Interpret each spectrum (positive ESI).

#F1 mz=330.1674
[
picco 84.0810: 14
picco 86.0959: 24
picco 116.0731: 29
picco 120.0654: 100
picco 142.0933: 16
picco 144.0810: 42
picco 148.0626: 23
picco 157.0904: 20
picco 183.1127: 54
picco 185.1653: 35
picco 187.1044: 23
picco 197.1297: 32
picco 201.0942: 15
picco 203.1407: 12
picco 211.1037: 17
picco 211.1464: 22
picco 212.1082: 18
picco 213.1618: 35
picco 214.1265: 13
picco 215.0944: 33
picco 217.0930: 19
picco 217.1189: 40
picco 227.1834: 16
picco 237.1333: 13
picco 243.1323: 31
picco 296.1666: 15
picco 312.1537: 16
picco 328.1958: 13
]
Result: Ion formula probably C14H24N3O6+. A better scan would help confirm this. Estimated probability 0.70. Eluted at 1.3 min.

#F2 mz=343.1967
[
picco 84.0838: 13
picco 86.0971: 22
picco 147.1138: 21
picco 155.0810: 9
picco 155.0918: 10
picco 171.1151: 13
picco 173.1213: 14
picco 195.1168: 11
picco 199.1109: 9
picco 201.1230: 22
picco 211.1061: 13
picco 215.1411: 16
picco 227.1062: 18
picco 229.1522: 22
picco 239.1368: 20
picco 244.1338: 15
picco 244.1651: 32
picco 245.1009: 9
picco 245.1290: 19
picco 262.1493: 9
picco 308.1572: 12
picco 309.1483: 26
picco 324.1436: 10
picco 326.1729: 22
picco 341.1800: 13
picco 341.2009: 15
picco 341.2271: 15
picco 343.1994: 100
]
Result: Mass differences fit NH3 to 326.1729. Ion formula probably C15H27N4O5+. A better scan would help confirm this. Estimated probability 0.74. Eluted at 1.3 min.

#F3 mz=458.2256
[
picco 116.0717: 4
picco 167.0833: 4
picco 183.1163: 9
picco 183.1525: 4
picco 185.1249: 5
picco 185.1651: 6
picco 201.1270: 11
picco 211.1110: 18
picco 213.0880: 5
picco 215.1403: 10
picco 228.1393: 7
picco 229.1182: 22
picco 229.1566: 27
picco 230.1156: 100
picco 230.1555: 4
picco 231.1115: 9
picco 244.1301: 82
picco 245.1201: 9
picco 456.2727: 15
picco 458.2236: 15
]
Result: Likely formula C19H31N5O8 ([M+H]+, ion C19H32N5O8+). Estimated probability 0.77. Eluted at 1.4 min.
Chance of each structure for C19H31N5O8 [M+H]+: 16% CC(C)C(NC(=O)C(N)CCC(=O)O)C(=O)N1CCCC1C(=O)NC(CC(N)=O)C(=O)O (in silico); 84% none of these

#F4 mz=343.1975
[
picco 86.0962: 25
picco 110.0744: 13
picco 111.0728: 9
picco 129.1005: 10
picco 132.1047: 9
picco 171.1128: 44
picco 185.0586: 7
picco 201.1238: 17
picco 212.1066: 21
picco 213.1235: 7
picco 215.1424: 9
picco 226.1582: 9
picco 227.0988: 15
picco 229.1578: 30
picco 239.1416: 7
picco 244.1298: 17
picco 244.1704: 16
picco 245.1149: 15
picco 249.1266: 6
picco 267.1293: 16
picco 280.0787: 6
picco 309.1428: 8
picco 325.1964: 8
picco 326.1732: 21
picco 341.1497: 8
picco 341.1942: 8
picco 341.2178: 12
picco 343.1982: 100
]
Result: Mass differences fit NH3 to 326.1732. Ion formula probably C15H27N4O5+. A better scan would help confirm this. Estimated probability 0.71. Eluted at 1.4 min.

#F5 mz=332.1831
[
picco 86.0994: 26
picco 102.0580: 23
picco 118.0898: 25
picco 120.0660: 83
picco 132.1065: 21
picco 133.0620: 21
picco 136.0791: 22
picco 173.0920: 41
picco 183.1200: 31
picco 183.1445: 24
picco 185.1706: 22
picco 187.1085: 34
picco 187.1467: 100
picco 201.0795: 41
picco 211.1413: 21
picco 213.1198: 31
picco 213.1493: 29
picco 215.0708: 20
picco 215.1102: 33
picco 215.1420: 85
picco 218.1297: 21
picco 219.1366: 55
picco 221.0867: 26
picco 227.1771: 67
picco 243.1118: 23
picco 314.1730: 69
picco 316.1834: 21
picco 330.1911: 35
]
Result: Mass differences fit H2O to 314.1730. Eluted at 1.4 min.

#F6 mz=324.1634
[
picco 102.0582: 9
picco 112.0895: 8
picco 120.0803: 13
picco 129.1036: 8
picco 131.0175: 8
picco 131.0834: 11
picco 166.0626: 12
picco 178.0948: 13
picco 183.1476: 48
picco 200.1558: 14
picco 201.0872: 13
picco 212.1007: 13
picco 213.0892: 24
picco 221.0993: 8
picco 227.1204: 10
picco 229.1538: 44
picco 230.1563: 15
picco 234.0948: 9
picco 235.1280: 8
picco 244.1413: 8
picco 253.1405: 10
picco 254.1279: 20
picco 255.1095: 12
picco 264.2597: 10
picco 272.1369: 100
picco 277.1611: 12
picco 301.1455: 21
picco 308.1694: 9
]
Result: Mass differences fit C2H8NO4P to 183.1476. Low-mass fragments fit 129.1036 C6H13N2O+. Eluted at 1.4 min.

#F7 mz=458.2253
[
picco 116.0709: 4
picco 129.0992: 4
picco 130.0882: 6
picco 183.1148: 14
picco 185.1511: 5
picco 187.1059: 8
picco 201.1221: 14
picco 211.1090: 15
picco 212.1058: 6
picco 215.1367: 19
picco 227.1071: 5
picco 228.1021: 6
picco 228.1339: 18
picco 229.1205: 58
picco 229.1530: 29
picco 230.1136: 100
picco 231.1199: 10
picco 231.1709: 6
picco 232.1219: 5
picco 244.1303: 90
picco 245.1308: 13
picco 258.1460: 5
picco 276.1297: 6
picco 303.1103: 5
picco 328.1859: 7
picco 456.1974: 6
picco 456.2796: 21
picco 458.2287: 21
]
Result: Likely formula C19H31N5O8 ([M+H]+, ion C19H32N5O8+). Estimated probability 0.77. Eluted at 1.4 min.
Chance of each structure for C19H31N5O8 [M+H]+: 16% CC(C)C(NC(=O)C(N)CCC(=O)O)C(=O)N1CCCC1C(=O)NC(CC(N)=O)C(=O)O (in silico); 84% none of these

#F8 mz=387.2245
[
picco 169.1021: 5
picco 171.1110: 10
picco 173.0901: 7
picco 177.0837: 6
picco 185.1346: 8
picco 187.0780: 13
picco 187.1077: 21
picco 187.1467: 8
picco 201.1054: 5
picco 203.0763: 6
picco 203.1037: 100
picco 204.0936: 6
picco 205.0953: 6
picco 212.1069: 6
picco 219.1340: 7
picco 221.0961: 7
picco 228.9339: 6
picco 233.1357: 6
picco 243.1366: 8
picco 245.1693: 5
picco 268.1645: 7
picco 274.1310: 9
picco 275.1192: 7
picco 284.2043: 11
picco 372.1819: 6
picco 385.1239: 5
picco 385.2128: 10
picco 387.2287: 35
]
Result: Likely formula C17H30N4O6 ([M+H]+, ion C17H31N4O6+). Likely class: Polypeptides. A better scan would help confirm this. Estimated probability 0.84. Eluted at 1.4 min.

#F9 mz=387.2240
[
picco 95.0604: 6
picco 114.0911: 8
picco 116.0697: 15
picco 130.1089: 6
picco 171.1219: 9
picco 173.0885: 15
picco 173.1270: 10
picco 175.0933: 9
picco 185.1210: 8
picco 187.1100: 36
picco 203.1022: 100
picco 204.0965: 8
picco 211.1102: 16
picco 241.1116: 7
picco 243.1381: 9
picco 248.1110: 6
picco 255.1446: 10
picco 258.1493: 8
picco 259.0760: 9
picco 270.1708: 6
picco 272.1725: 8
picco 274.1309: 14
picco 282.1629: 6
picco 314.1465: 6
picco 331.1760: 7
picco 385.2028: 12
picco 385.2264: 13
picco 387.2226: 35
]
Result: Likely formula C17H30N4O6 ([M+H]+, ion C17H31N4O6+). Likely class: Polypeptides. A better scan would help confirm this. Estimated probability 0.84. Eluted at 1.4 min.

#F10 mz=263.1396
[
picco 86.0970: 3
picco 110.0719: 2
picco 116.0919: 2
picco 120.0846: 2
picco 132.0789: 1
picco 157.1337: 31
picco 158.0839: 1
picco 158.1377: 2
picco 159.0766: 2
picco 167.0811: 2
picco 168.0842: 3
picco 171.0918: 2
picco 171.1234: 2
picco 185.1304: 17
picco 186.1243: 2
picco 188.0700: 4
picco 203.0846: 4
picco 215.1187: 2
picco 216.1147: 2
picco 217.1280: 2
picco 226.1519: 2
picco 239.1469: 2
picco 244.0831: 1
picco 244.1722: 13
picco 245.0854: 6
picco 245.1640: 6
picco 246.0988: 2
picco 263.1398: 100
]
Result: Ion formula probably C11H23N2O3S+. The call may need more than this one scan. Estimated probability 0.55. Eluted at 1.4 min.
Chance of each structure for C11H22N2O3S [M+H]+: 9% Leu-met, CSCCC(NC(=O)C(N)CC(C)C)C(=O)O; 3% H-Ile-Met-OH, CCC(C)C(N)C(=O)NC(CCSC)C(=O)O; 88% none of these

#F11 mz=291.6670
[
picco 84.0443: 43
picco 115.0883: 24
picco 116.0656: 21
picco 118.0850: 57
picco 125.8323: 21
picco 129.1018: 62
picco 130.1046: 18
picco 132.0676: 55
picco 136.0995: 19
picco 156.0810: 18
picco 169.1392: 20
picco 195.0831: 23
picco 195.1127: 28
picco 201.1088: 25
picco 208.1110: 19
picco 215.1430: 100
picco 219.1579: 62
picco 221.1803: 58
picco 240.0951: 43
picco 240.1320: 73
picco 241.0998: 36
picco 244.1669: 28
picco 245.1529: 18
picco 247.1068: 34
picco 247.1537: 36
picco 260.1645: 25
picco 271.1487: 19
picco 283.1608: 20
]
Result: Not annotated. Eluted at 1.4 min.

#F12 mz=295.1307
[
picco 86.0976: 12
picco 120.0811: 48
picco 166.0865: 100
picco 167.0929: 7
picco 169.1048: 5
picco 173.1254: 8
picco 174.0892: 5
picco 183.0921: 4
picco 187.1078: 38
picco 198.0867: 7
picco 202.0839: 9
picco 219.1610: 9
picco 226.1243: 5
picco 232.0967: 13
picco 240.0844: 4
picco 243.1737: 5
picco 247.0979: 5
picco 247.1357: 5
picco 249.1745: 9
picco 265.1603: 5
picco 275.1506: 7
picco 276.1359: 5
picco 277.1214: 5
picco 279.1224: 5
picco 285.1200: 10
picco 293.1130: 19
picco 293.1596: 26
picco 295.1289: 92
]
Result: Mass differences fit C5H7NO3 to 166.0865. [M+H]+ of C14H18N2O5; best candidate, uncertain: Glutamylphenylalanine, NC(CCC(=O)NC(Cc1ccccc1)C(=O)O)C(=O)O. Likely class: Carboxylic acids and derivatives. Estimated probability 0.61. Eluted at 1.5 min.
Chance of each structure for C14H18N2O5 [M+H]+: 61% Glutamylphenylalanine, NC(CCC(=O)NC(Cc1ccccc1)C(=O)O)C(=O)O; 39% none of these

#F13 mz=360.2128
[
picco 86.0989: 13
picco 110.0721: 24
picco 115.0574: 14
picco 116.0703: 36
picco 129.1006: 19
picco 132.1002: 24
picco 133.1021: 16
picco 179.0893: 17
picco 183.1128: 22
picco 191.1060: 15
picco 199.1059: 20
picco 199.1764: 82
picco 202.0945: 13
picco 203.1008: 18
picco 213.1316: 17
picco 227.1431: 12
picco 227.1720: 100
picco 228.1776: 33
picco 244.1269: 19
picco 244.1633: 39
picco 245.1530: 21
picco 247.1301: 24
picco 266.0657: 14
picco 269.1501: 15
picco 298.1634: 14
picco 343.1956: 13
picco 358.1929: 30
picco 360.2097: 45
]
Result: Mass differences fit C3H9NO2 to 269.1501. Likely formula C16H29N3O6 ([M+H]+, ion C16H30N3O6+). A better scan would help confirm this. Estimated probability 0.92. Eluted at 1.5 min.
Chance of each structure for C16H29N3O6 [M+H]+: 10% Leu-Leu-Asp, CC(C)CC(N)C(=O)NC(CC(C)C)C(=O)NC(CC(=O)O)C(=O)O; 9% Ile-Ile-Asp, CCC(C)C(N)C(=O)NC(C(=O)NC(CC(=O)O)C(=O)O)C(C)CC; 9% Leu-Ile-Asp, CCC(C)C(NC(=O)C(N)CC(C)C)C(=O)NC(CC(=O)O)C(=O)O; 9% Ile-Leu-Asp, CCC(C)C(N)C(=O)NC(CC(C)C)C(=O)NC(CC(=O)O)C(=O)O; 63% none of these

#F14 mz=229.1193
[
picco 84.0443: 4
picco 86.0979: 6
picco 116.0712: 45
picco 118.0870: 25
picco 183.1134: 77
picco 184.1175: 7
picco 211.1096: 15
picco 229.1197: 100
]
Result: Mass differences fit H2O to 211.1096, CH2O2 to 183.1134. [M+H]+ of C10H16N2O4; a weak lead is Pyroglutamylvaline, CC(C)C(NC(=O)C1CCC(=O)N1)C(=O)O or something close to it. Likely class: Carboxylic acids and derivatives. Estimated probability 0.51. Eluted at 1.5 min.
Chance of each structure for C10H16N2O4 [M+H]+: 31% Pyroglutamylvaline, CC(C)C(NC(=O)C1CCC(=O)N1)C(=O)O; 11% 3-(3,6-dioxo-5-propan-2-ylpiperazin-2-yl)propanoic acid, CC(C)C1NC(=O)C(CCC(=O)O)NC1=O; 58% none of these

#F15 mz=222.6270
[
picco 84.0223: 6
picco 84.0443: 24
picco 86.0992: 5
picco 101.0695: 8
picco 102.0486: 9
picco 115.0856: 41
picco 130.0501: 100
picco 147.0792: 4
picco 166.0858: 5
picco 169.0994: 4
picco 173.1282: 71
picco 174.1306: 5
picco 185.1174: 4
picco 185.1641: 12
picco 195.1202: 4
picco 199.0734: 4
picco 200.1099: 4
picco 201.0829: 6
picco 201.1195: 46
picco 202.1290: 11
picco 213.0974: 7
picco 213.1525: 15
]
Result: Unknown. Eluted at 1.5 min.

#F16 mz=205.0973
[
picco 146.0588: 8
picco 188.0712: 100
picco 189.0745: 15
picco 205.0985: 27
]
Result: Mass differences fit NH3 to 188.0712. Likely Tryptophan, NC(Cc1c[nH]c2ccccc12)C(=O)O (C11H12N2O2, [M+H]+). Likely class: Indoles and derivatives. A better scan would help confirm this. Estimated probability 0.72. Eluted at 1.5 min.
Chance of each structure for C11H12N2O2 [M+H]+: 72% Tryptophan, NC(Cc1c[nH]c2ccccc12)C(=O)O; 28% none of these

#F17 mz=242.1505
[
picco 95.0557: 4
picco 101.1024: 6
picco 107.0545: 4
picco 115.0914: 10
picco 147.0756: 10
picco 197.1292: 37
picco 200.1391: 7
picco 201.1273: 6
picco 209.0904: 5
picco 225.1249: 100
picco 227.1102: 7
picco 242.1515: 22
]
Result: Mass differences fit NH3 to 225.1249, CH3NO to 197.1292. [M+H]+ of C11H19N3O3; a weak lead is CC(C)CC1NC(=O)C(CCC(N)=O)NC1=O or something close to it. Likely class: Carboxylic acids and derivatives. Estimated probability 0.66. Eluted at 1.5 min.
Chance of each structure for C11H19N3O3 [M+H]+: 66% CC(C)CC1NC(=O)C(CCC(N)=O)NC1=O; 34% none of these

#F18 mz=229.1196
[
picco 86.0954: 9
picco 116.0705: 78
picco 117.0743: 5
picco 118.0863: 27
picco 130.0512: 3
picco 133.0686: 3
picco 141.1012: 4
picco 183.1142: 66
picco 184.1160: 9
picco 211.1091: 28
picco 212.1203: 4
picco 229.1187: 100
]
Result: Mass differences fit H2O to 211.1091, CH2O2 to 183.1142. [M+H]+ of C10H16N2O4; a weak lead is Pyroglutamylvaline, CC(C)C(NC(=O)C1CCC(=O)N1)C(=O)O or something close to it. Likely class: Carboxylic acids and derivatives. Estimated probability 0.50. Eluted at 1.5 min.
Chance of each structure for C10H16N2O4 [M+H]+: 31% Pyroglutamylvaline, CC(C)C(NC(=O)C1CCC(=O)N1)C(=O)O; 11% 3-(3,6-dioxo-5-propan-2-ylpiperazin-2-yl)propanoic acid, CC(C)C1NC(=O)C(CCC(=O)O)NC1=O; 58% none of these

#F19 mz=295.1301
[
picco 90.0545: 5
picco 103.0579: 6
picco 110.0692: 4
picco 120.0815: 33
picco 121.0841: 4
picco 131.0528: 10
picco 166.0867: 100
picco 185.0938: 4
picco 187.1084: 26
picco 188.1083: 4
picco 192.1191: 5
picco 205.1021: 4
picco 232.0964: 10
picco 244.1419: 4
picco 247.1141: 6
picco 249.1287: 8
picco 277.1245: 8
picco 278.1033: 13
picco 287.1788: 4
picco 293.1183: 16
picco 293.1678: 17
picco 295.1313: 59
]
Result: Mass differences fit NH3 to 278.1033, C5H7NO3 to 166.0867. [M+H]+ of C14H18N2O5; best candidate, uncertain: Glutamylphenylalanine, NC(CCC(=O)NC(Cc1ccccc1)C(=O)O)C(=O)O. Likely class: Carboxylic acids and derivatives. Estimated probability 0.61. Eluted at 1.5 min.
Chance of each structure for C14H18N2O5 [M+H]+: 61% Glutamylphenylalanine, NC(CCC(=O)NC(Cc1ccccc1)C(=O)O)C(=O)O; 39% none of these

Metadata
Species: Staphylococcus capitis
Acquired on: maXis
Extract: methanol
Material: bacterial culture supernatant extract
Medium: Tryptic Soy Broth
Setting: healthy human skin isolate
Study: Staphylococcus healthy skin isolates
